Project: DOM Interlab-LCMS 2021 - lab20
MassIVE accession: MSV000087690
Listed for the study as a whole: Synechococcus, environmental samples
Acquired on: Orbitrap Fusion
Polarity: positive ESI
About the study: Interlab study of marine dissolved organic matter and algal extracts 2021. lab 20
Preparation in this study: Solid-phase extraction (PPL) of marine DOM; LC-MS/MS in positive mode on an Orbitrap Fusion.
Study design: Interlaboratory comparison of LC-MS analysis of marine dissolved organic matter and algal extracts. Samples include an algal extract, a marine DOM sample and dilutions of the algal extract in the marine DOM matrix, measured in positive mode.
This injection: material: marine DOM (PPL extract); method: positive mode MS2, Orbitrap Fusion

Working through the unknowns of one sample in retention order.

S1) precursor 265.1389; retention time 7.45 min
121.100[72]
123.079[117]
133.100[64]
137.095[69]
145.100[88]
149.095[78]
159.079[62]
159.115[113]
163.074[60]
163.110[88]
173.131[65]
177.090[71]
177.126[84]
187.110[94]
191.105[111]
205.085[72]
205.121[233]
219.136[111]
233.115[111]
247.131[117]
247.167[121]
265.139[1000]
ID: Ion formula probably C13H22NaO4+. This ion alone may not settle the call.
Peak formulas, by exact mass: 121.100 C9H13+ loss of C4H9NaO4; 123.079 C8H11O+ loss of C5H11NaO3; 133.100 C10H13+ loss of C3H9NaO4; 137.095 C9H13O+ loss of C4H9NaO3; 145.100 C11H13+ loss of C2H9NaO4; 149.095 C10H13O+ loss of C3H9NaO3; 159.079 C11H11O+ loss of C2H11NaO3; 159.115 C12H15+ loss of CH7NaO4; 163.074 C10H11O2+ loss of C3H11NaO2; 163.110 C11H15O+ loss of C2H7NaO3; 173.131 C13H17+ loss of H5NaO4; 177.090 C11H13O2+ loss of C2H9NaO2; 177.126 C12H17O+ loss of CH5NaO3; 187.110 C13H15O+ loss of H7NaO3; 191.105 C12H15O2+ loss of CH7NaO2; 205.121 C13H17O2+ loss of H5NaO2; 265.139 C13H22NaO4+ (precursor)

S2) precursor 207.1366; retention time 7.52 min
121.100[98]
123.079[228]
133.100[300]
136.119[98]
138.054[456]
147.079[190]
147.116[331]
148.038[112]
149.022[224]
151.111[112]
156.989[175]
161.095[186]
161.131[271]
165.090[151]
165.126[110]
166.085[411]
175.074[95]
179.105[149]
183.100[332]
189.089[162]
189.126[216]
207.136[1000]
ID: The ion is C13H19O2+.
Peak formulas, by exact mass: 121.100 C9H13+ loss of C4H6O2; 123.079 C8H11O+ loss of C5H8O; 133.100 C10H13+ loss of C3H6O2; 147.079 C10H11O+ loss of C3H8O; 147.116 C11H15+ loss of C2H4O2; 151.111 C10H15O+ loss of C3H4O; 161.095 C11H13O+ loss of C2H6O; 161.131 C12H17+ loss of CH2O2; 165.090 C10H13O2+ loss of C3H6; 165.126 C11H17O+ loss of C2H2O; 179.105 C11H15O2+ loss of C2H4; 189.126 C13H17O+ loss of H2O; 207.136 C13H19O2+ (precursor)

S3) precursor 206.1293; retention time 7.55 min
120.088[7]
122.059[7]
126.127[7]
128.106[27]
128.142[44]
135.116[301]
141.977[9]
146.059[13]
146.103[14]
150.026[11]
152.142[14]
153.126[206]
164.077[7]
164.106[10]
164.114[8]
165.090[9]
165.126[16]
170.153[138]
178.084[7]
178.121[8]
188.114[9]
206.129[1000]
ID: Mass differences fit HCl to 170.153. By mass alone: 170.153 C10H20NO+, 165.126 C11H17O+, 153.126 C10H17O+, 135.116 C10H15+, 128.142 C8H18N+, 128.106 C7H14NO+.

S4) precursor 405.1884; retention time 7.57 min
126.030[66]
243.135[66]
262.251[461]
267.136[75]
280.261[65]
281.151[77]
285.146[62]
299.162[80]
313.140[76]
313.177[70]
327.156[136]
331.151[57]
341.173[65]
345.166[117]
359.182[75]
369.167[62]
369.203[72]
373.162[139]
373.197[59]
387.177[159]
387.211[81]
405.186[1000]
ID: Likely formula C22H28O7 ([M+H]+, ion C22H29O7+).
Peak formulas, by exact mass: 126.030 C6H6O3+•; 243.135 C16H19O2+ loss of C6H10O5; 267.136 C18H19O2+ loss of C4H10O5; 281.151 C19H21O2+ loss of C3H8O5; 285.146 C18H21O3+ loss of C4H8O4; 299.162 C19H23O3+ loss of C3H6O4; 313.140 C19H21O4+ loss of C3H8O3; 313.177 C20H25O3+ loss of C2H4O4; 327.156 C20H23O4+ loss of C2H6O3; 331.151 C19H23O5+ loss of C3H6O2; 345.166 C20H25O5+ loss of C2H4O2; 359.182 C21H27O5+ loss of CH2O2; 369.167 C22H25O5+ loss of 2 H2O; 373.162 C21H25O6+ loss of CH4O; 387.177 C22H27O6+ loss of H2O; 405.186 C22H29O7+ (precursor)

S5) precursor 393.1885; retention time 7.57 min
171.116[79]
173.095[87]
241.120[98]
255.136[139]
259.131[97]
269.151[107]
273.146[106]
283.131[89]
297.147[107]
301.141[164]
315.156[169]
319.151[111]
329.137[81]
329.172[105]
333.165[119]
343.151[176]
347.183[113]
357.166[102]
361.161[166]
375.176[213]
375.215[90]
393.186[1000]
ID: Likely formula C21H28O7 ([M+H]+, ion C21H29O7+).
Peak formulas, by exact mass: 171.116 C13H15+; 173.095 C12H13O+; 241.120 C16H17O2+ loss of C5H12O5; 255.136 C17H19O2+ loss of C4H10O5; 259.131 C16H19O3+ loss of C5H10O4; 269.151 C18H21O2+ loss of C3H8O5; 273.146 C17H21O3+ loss of C4H8O4; 283.131 C18H19O3+ loss of C3H10O4; 297.147 C19H21O3+ loss of C2H8O4; 301.141 C18H21O4+ loss of C3H8O3; 319.151 C18H23O5+ loss of C3H6O2; 329.172 C20H25O4+ loss of CH2O2 + H2O; 343.151 C20H23O5+ loss of CH6O2; 347.183 C20H27O5+ loss of CH2O2; 361.161 C20H25O6+ loss of CH4O; 375.176 C21H27O6+ loss of H2O; 393.186 C21H29O7+ (precursor)

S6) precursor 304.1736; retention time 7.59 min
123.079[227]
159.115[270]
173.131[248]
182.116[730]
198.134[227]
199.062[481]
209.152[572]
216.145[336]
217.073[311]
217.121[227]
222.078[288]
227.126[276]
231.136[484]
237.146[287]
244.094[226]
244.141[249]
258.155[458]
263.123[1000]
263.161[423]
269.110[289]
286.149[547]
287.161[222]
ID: Ion formula probably C14H26NO6+. The call may need more than this one scan.

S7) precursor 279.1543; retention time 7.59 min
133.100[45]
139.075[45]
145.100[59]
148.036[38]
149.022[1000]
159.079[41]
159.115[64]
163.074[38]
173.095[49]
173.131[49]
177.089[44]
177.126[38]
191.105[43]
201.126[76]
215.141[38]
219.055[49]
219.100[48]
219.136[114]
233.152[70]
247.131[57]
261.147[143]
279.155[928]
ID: Not annotated.

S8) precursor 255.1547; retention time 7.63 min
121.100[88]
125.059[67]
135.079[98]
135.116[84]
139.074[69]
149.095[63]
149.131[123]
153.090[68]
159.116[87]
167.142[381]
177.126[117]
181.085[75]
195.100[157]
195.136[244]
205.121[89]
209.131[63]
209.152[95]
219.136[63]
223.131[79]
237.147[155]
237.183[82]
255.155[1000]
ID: Not annotated.

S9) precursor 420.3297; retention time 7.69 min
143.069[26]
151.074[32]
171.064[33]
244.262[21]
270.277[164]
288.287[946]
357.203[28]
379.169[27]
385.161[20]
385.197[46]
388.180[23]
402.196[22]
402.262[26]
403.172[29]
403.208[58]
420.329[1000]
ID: Candidate ion formulas, none certain: C22H46NO6+ (score 0.66, explains 48%). If C22H46NO6+: fragment formulas: 288.287 C17H38NO2+, 270.277 C17H36NO+. Mass differences fit C5H8O4 to 288.287.

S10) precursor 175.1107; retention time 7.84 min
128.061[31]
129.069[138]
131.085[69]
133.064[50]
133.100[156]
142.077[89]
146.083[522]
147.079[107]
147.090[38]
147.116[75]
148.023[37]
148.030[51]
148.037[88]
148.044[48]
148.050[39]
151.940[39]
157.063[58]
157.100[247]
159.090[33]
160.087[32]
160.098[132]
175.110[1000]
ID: The ion is C12H15O+. Possibly formed in the source.
Peak formulas, by exact mass: 129.069 C10H9+ loss of C2H6O; 131.085 C10H11+ loss of C2H4O; 133.064 C9H9O+ loss of C3H6; 133.100 C10H13+ loss of C2H2O; 142.077 C11H10+•; 147.079 C10H11O+ loss of C2H4; 147.116 C11H15+ loss of CO; 157.100 C12H13+ loss of H2O; 175.110 C12H15O+ (precursor)

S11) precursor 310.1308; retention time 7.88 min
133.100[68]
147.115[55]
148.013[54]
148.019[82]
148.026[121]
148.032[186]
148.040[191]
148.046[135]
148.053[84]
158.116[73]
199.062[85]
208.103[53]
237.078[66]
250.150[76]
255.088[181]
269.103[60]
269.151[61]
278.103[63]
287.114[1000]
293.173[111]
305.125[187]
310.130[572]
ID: By mass alone: 158.116 C8H16NO2+, 147.115 C11H15+, 133.100 C10H13+.

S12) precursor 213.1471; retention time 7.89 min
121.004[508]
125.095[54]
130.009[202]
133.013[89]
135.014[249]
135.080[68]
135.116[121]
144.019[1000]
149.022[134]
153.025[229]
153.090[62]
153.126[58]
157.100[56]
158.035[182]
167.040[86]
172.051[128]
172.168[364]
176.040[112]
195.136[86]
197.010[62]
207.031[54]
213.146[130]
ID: Likely formula C12H20O3 ([M+H]+, ion C12H21O3+). Some main peaks are unassigned, so the spectrum may be mixed.

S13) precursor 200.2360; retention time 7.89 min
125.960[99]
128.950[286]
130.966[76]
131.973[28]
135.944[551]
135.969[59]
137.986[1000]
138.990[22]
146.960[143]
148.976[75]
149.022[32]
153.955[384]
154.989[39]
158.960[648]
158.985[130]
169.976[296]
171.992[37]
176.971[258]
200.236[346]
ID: Likely inorganic or metal-containing ion.

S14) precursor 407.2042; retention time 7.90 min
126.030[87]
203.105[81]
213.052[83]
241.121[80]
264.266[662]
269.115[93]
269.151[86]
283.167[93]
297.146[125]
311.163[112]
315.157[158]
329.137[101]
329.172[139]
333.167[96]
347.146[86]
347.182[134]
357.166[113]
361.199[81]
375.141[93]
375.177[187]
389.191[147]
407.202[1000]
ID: Likely formula C22H30O7 ([M+H]+, ion C22H31O7+). Class: Prenol lipids.
Peak formulas, by exact mass: 126.030 C6H6O3+•; 203.105 C13H15O2+; 213.052 C13H9O3+ loss of C9H22O4; 241.121 C16H17O2+ loss of C6H14O5; 269.151 C18H21O2+ loss of C4H10O5; 283.167 C19H23O2+ loss of C3H8O5; 297.146 C19H21O3+ loss of C3H10O4; 311.163 C20H23O3+ loss of C2H8O4; 315.157 C19H23O4+ loss of C3H8O3; 329.137 C19H21O5+ loss of C3H10O2; 329.172 C20H25O4+ loss of C2H6O3; 333.167 C19H25O5+ loss of C3H6O2; 347.146 C19H23O6+ loss of C3H8O; 347.182 C20H27O5+ loss of C2H4O2; 357.166 C21H25O5+ loss of CH6O2; 361.199 C21H29O5+ loss of CH2O2; 375.177 C21H27O6+ loss of CH4O; 407.202 C22H31O7+ (precursor)

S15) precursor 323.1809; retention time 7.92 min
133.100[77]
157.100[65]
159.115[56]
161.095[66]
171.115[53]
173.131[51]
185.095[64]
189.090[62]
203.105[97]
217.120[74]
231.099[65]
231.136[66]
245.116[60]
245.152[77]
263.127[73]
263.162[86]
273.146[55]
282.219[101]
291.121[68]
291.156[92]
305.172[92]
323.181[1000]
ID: Ion formula probably C16H28NaO5+. This ion alone may not settle the call.
Peak formulas, by exact mass: 133.100 C10H13+ loss of C6H15NaO5; 157.100 C12H13+ loss of C4H15NaO5; 159.115 C12H15+ loss of C4H13NaO5; 161.095 C11H13O+ loss of C5H15NaO4; 171.115 C13H15+ loss of C3H13NaO5; 173.131 C13H17+ loss of C3H11NaO5; 185.095 C13H13O+ loss of C3H15NaO4; 203.105 C13H15O2+ loss of C3H13NaO3; 217.120 C14H17O2+ loss of C2H11NaO3; 231.136 C15H19O2+ loss of CH9NaO3; 245.152 C16H21O2+ loss of H7NaO3; 263.162 C16H23O3+ loss of H5NaO2; 323.181 C16H28NaO5+ (precursor)

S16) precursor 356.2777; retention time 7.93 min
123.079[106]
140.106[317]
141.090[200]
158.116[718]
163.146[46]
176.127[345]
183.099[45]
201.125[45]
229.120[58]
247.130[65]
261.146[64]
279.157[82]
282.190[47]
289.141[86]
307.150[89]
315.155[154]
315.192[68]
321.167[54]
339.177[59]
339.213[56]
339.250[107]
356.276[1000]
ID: Likely formula C20H37NO4 ([M+H]+, ion C20H38NO4+).
Peak formulas, by exact mass: 123.079 C8H11O+; 140.106 C8H14NO+; 141.090 C8H13O2+; 158.116 C8H16NO2+ loss of C12H22O2; 163.146 C12H19+ loss of C8H19NO4; 176.127 C8H18NO3+ loss of C12H20O; 183.099 C10H15O3+ loss of C10H23NO; 339.250 C20H35O4+ loss of NH3; 356.276 C20H38NO4+ (precursor)

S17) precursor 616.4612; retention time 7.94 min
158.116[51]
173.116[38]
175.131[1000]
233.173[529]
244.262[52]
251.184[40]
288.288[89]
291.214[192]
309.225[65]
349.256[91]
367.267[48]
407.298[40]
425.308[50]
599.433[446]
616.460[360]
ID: Likely PPG (10), CC(O)COC(C)COC(C)COC(C)COC(C)COC(C)COC(C)COC(C)COC(C)COC(C)CO or a close isomer (C30H62O11, [M+NH4]+).
Chance of each structure for C30H62O11 [M+NH4]+: PPG (10), CC(O)COC(C)COC(C)COC(C)COC(C)COC(C)COC(C)COC(C)COC(C)COC(C)CO 28%; not listed 72%
Peak formulas, by exact mass: 158.116 C8H16NO2+; 175.131 C9H19O3+; 233.173 C12H25O4+; 244.262 C15H34NO+; 288.288 C17H38NO2+; 291.214 C15H31O5+; 309.225 C15H33O6+; 367.267 C18H39O7+; 425.308 C21H45O8+ loss of C9H21NO3; 599.433 C30H63O11+ loss of NH3; 616.460 C30H66NO11+ (precursor)

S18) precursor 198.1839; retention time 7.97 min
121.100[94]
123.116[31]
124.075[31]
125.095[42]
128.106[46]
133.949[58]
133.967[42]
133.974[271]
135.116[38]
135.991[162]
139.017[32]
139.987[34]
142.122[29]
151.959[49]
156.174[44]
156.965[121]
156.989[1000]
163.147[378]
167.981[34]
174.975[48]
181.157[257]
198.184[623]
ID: Ion formula probably C12H24NO+. Possibly formed in the source. Some main peaks are unassigned, so the spectrum may be mixed.

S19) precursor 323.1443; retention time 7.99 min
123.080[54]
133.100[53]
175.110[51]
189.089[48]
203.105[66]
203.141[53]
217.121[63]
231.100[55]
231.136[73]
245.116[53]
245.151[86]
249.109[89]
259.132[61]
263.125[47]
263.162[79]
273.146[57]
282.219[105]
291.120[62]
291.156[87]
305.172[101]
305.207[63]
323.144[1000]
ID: Ion formula probably C15H24NaO6+.
Peak formulas, by exact mass: 123.080 C8H11O+; 133.100 C10H13+ loss of C5H11NaO6; 175.110 C12H15O+ loss of C3H9NaO5; 189.089 C12H13O2+ loss of C3H11NaO4; 203.105 C13H15O2+ loss of C2H9NaO4; 203.141 C14H19O+ loss of CH5NaO5; 217.121 C14H17O2+ loss of CH7NaO4; 231.100 C14H15O3+ loss of CH9NaO3; 231.136 C15H19O2+ loss of H5NaO4; 245.116 C15H17O3+ loss of H7NaO3; 249.109 C12H18NaO4+ loss of C3H6O2; 263.125 C15H19O4+ loss of H5NaO2; 323.144 C15H24NaO6+ (precursor)

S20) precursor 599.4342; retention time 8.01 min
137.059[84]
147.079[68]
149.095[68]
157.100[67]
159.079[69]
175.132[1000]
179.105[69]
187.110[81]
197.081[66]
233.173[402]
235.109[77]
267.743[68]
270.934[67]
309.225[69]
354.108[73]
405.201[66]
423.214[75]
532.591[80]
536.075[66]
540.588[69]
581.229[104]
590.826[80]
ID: Ion formula probably C30H63O11+. This ion alone may not settle the call.
Peak formulas, by exact mass: 137.059 C8H9O2+; 147.079 C10H11O+; 149.095 C10H13O+; 157.100 C12H13+; 159.079 C11H11O+; 175.132 C9H19O3+; 179.105 C11H15O2+; 187.110 C13H15O+; 233.173 C12H25O4+; 235.109 C17H15O+; 309.225 C15H33O6+

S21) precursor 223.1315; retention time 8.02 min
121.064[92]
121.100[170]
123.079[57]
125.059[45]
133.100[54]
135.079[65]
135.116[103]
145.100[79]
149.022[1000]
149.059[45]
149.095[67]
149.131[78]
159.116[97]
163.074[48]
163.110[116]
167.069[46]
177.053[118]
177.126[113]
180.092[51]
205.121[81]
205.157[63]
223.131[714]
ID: Likely formula C13H18O3 ([M+H]+, ion C13H19O3+).

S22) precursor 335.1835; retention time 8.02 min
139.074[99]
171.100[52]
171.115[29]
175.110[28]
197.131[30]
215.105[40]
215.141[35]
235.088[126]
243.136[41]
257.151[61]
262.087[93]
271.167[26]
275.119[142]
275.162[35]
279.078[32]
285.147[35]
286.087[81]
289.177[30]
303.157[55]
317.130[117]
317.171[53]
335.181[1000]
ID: Mass differences fit CH4O to 303.157, CH2O2 to 289.177, C2H4O2 to 275.162, CH2O2 + H2O to 271.167. By mass alone: 171.115 C13H15+, 171.100 C9H15O3+, 139.074 C8H11O2+.
